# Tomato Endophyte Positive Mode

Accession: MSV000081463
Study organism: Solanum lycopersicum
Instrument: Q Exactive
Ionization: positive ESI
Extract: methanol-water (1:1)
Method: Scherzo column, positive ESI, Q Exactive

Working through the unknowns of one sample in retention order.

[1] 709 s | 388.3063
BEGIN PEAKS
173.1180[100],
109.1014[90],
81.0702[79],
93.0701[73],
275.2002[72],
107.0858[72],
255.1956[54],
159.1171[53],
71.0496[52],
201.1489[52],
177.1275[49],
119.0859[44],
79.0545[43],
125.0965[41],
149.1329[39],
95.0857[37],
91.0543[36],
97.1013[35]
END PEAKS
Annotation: C21H42NO5+; most likely C21H38O5 as [M+NH4]+. No structure assigned.
Peaks: m/z 275.2002 C18H27O2+ (loss of C3H15NO3) | m/z 255.1956 C15H27O3+ (loss of C6H15NO2) | m/z 201.1489 C11H21O3+ (loss of C10H21NO2) | m/z 177.1275 C12H17O+ | m/z 173.1180 C9H17O3+ | m/z 159.1171 C12H15+ | m/z 149.1329 C11H17+ | m/z 125.0965 C8H13O+ | m/z 119.0859 C9H11+ | m/z 109.1014 C8H13+ | m/z 107.0858 C8H11+ | m/z 97.1013 C7H13+ | m/z 95.0857 C7H11+ | m/z 93.0701 C7H9+ | m/z 91.0543 C7H7+ | m/z 81.0702 C6H9+ | m/z 79.0545 C6H7+ | m/z 71.0496 C4H7O+

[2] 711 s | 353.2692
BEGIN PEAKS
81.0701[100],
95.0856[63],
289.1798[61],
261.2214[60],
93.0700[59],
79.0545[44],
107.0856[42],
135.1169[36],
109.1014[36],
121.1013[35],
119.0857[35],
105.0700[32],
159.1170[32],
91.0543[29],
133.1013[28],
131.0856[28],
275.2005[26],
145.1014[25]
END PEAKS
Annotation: Tentatively the lipid MG 18:3 (C21H36O4, [M+H]+).
Peaks: m/z 275.2005 C18H27O2+ (loss of C3H10O2) | m/z 261.2214 C18H29O+ (loss of C3H8O3) | m/z 159.1170 C12H15+ (loss of C9H22O4) | m/z 145.1014 C11H13+ | m/z 135.1169 C10H15+ | m/z 133.1013 C10H13+ | m/z 131.0856 C10H11+ | m/z 119.0857 C9H11+ | m/z 109.1014 C8H13+ | m/z 107.0856 C8H11+ | m/z 105.0700 C8H9+ | m/z 95.0856 C7H11+ | m/z 93.0700 C7H9+ | m/z 91.0543 C7H7+ | m/z 81.0701 C6H9+ | m/z 79.0545 C6H7+

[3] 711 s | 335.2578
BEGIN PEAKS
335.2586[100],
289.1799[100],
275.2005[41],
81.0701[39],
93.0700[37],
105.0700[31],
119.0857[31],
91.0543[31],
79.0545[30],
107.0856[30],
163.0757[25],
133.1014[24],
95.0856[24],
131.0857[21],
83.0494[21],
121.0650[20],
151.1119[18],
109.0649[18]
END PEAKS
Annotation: Composition C21H35O3+; not identified further.
Peaks: m/z 335.2586 C21H35O3+ (precursor) | m/z 275.2005 C18H27O2+ (loss of C3H8O) | m/z 163.0757 C10H11O2+ (loss of C11H24O) | m/z 151.1119 C10H15O+ (loss of C11H20O2) | m/z 133.1014 C10H13+ | m/z 131.0857 C10H11+ | m/z 121.0650 C8H9O+ | m/z 119.0857 C9H11+ | m/z 109.0649 C7H9O+ | m/z 107.0856 C8H11+ | m/z 105.0700 C8H9+ | m/z 95.0856 C7H11+ | m/z 93.0700 C7H9+ | m/z 91.0543 C7H7+ | m/z 83.0494 C5H7O+ | m/z 81.0701 C6H9+ | m/z 79.0545 C6H7+

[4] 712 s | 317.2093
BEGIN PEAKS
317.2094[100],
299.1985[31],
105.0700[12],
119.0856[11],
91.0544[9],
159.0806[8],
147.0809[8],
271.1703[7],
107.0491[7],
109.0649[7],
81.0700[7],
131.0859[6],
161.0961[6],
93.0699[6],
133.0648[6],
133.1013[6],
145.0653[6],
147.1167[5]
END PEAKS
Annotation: Ion formula probably C18H30NaO3+.
Peaks: m/z 317.2094 C18H30NaO3+ (precursor) | m/z 299.1985 C18H28NaO2+ (loss of H2O) | m/z 161.0961 C11H13O+ (loss of C7H17NaO2) | m/z 159.0806 C11H11O+ (loss of C7H19NaO2) | m/z 147.1167 C11H15+ (loss of C7H15NaO3) | m/z 147.0809 C10H11O+ (loss of C8H19NaO2) | m/z 145.0653 C10H9O+ (loss of C8H21NaO2) | m/z 133.1013 C10H13+ (loss of C8H17NaO3) | m/z 133.0648 C9H9O+ (loss of C9H21NaO2) | m/z 131.0859 C10H11+ (loss of C8H19NaO3) | m/z 119.0856 C9H11+ (loss of C9H19NaO3) | m/z 109.0649 C7H9O+ | m/z 107.0491 C7H7O+ | m/z 105.0700 C8H9+ | m/z 93.0699 C7H9+ | m/z 91.0544 C7H7+ | m/z 81.0700 C6H9+

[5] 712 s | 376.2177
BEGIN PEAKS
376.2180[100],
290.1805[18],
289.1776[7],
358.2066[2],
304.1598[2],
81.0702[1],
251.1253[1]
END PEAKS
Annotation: Ion formula probably C20H32NaO5+. The selected precursor is its M+1 isotope peak.

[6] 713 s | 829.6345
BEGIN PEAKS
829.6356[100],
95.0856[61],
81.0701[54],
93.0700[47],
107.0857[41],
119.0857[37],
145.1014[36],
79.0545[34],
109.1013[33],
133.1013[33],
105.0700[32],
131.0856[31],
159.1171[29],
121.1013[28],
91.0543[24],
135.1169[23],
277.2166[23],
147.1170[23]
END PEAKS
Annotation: C54H85O6+; most likely C27H42O3 as [2M+H]+. No structure assigned. This ion alone may not settle the call.
Peaks: m/z 829.6356 C54H85O6+ (precursor) | m/z 277.2166 C18H29O2+ | m/z 159.1171 C12H15+ | m/z 147.1170 C11H15+ | m/z 145.1014 C11H13+ | m/z 135.1169 C10H15+ | m/z 133.1013 C10H13+ | m/z 131.0856 C10H11+ | m/z 119.0857 C9H11+ | m/z 109.1013 C8H13+ | m/z 107.0857 C8H11+ | m/z 105.0700 C8H9+ | m/z 95.0856 C7H11+ | m/z 93.0700 C7H9+ | m/z 91.0543 C7H7+ | m/z 81.0701 C6H9+ | m/z 79.0545 C6H7+

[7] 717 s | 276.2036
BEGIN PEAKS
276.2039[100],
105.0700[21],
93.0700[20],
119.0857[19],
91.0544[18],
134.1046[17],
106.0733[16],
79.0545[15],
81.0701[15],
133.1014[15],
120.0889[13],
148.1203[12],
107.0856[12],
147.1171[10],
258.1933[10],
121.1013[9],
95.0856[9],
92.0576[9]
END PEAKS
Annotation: Composition C18H27O2+; not identified further. The selected precursor is its M+1 isotope peak.

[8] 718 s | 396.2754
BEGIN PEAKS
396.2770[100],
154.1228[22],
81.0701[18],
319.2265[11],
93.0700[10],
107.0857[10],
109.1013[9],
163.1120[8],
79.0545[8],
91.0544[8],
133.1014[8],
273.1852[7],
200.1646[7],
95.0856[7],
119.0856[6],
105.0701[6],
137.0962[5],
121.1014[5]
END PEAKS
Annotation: Ion formula probably C22H38NO5+. The call may need more than this one scan.
Peaks: m/z 396.2770 C22H38NO5+ (precursor) | m/z 319.2265 C20H31O3+ (loss of C2H7NO2) | m/z 200.1646 C11H22NO2+ (loss of C11H16O3) | m/z 163.1120 C11H15O+ | m/z 154.1228 C9H16NO+ | m/z 137.0962 C9H13O+ | m/z 133.1014 C10H13+ | m/z 119.0856 C9H11+ | m/z 109.1013 C8H13+ | m/z 107.0857 C8H11+ | m/z 105.0701 C8H9+ | m/z 95.0856 C7H11+ | m/z 93.0700 C7H9+ | m/z 91.0544 C7H7+ | m/z 81.0701 C6H9+ | m/z 79.0545 C6H7+

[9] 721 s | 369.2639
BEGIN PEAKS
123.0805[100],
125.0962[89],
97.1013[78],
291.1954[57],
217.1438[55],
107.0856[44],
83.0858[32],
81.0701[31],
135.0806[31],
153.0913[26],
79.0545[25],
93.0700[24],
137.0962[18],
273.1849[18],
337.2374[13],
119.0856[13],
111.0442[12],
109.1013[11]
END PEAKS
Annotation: C21H37O5+; most likely C21H36O5 as [M+H]+. No structure assigned.
Peaks: m/z 337.2374 C20H33O4+ (loss of CH4O) | m/z 291.1954 C18H27O3+ (loss of C3H10O2) | m/z 273.1849 C18H25O2+ (loss of C3H12O3) | m/z 217.1438 C11H21O4+ (loss of C10H16O) | m/z 153.0913 C9H13O2+ | m/z 137.0962 C9H13O+ | m/z 135.0806 C9H11O+ | m/z 125.0962 C8H13O+ | m/z 123.0805 C8H11O+ | m/z 119.0856 C9H11+ | m/z 111.0442 C6H7O2+ | m/z 109.1013 C8H13+ | m/z 107.0856 C8H11+ | m/z 97.1013 C7H13+ | m/z 93.0700 C7H9+ | m/z 83.0858 C6H11+ | m/z 81.0701 C6H9+ | m/z 79.0545 C6H7+

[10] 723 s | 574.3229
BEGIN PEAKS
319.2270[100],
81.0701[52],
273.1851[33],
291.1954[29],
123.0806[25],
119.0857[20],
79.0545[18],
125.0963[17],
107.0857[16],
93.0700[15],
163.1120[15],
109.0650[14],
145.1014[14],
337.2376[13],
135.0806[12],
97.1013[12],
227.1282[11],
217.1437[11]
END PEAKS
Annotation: C28H48NO11+; most likely C28H44O11 as [M+NH4]+. No structure assigned.
Peaks: m/z 337.2376 C20H33O4+ | m/z 319.2270 C20H31O3+ | m/z 291.1954 C18H27O3+ | m/z 273.1851 C18H25O2+ | m/z 227.1282 C12H19O4+ | m/z 217.1437 C11H21O4+ | m/z 163.1120 C11H15O+ | m/z 145.1014 C11H13+ | m/z 135.0806 C9H11O+ | m/z 125.0963 C8H13O+ | m/z 123.0806 C8H11O+ | m/z 119.0857 C9H11+ | m/z 109.0650 C7H9O+ | m/z 107.0857 C8H11+ | m/z 97.1013 C7H13+ | m/z 93.0700 C7H9+ | m/z 81.0701 C6H9+ | m/z 79.0545 C6H7+

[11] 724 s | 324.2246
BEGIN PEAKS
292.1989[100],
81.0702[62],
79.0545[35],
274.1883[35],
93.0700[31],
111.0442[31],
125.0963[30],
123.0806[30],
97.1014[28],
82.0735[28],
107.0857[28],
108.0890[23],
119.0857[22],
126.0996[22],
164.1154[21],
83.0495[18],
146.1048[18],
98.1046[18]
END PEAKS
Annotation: Neutral losses: CH4O to 292.1989. Low-mass fragments fit 125.0963 C8H13O+, 123.0806 C8H11O+, 119.0857 C9H11+, 111.0442 C6H7O2+, 107.0857 C8H11+, 97.1014 C7H13+, 93.0700 C7H9+, 83.0495 C5H7O+, 81.0702 C6H9+, 79.0545 C6H7+. No confident formula. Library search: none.

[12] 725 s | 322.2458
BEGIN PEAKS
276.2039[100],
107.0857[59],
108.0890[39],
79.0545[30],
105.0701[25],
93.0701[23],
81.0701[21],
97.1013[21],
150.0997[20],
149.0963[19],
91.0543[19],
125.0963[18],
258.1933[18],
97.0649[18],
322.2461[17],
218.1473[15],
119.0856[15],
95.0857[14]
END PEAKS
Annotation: Composition C20H33O3+; not identified further. The selected precursor is its M+1 isotope peak.

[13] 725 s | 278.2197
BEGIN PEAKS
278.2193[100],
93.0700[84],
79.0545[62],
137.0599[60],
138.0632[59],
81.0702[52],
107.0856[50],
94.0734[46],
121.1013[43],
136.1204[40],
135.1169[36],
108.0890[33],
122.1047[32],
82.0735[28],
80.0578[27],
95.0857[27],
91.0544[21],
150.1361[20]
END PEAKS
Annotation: Composition C18H29O2+; not identified further. The selected precursor is its M+1 isotope peak.

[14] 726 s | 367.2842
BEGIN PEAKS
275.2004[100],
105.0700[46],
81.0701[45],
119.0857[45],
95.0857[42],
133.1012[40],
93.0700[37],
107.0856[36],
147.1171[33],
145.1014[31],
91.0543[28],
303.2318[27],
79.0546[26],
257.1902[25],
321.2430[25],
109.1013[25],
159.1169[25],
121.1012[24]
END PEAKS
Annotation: C22H39O4+; most likely C22H38O4 as [M+H]+. No structure assigned.
Peaks: m/z 321.2430 C20H33O3+ (loss of C2H6O) | m/z 303.2318 C20H31O2+ (loss of C2H8O2) | m/z 159.1169 C12H15+ | m/z 147.1171 C11H15+ | m/z 145.1014 C11H13+ | m/z 133.1012 C10H13+ | m/z 119.0857 C9H11+ | m/z 109.1013 C8H13+ | m/z 107.0856 C8H11+ | m/z 105.0700 C8H9+ | m/z 95.0857 C7H11+ | m/z 93.0700 C7H9+ | m/z 91.0543 C7H7+ | m/z 81.0701 C6H9+ | m/z 79.0546 C6H7+

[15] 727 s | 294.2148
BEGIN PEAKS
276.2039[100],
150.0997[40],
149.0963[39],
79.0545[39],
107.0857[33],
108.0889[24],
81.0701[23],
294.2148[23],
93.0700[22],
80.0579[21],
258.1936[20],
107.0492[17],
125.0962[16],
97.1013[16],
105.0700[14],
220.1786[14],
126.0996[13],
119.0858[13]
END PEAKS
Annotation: Composition C18H29O3+; not identified further. The selected precursor is its M+1 isotope peak.
